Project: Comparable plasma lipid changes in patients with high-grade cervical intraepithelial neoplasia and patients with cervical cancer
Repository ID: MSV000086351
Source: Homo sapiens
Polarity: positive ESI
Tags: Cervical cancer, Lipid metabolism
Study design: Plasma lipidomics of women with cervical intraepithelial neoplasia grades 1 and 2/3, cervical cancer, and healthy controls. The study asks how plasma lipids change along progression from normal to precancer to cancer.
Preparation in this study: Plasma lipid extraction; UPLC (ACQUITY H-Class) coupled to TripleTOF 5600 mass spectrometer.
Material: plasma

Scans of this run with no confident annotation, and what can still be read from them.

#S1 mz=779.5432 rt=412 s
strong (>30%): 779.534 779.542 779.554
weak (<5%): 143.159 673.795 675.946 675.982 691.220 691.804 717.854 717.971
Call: Ion formula probably C44H77NO8P+. What was isolated is the M+1 isotope of that ion.

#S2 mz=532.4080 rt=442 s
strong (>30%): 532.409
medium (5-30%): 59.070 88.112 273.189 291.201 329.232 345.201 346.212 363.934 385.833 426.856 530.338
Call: Ion formula probably C30H59O5S+. What was isolated is the M+1 isotope of that ion.

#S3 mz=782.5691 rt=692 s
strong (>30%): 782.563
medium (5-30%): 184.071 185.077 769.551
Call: Ion formula probably C44H81NO8P+.

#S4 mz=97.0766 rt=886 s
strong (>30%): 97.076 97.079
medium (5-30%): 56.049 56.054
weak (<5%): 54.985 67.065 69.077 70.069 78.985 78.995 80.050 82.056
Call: Ion formula probably C5H9N2+.

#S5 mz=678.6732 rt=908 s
strong (>30%): 660.651 660.659 [C44H86NO2+ loss of H2O] 660.673 660.681 678.665 678.676 [C44H88NO3+ (precursor)]
medium (5-30%): 642.654 [C44H84NO+ loss of 2 H2O] 660.630
Call: Ion formula probably C44H88NO3+. Confidence 0.51.

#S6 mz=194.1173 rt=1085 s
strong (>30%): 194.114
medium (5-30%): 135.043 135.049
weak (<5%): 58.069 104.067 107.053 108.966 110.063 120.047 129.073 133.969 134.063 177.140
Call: Ion formula probably C11H16NO2+. A better scan would help confirm this.
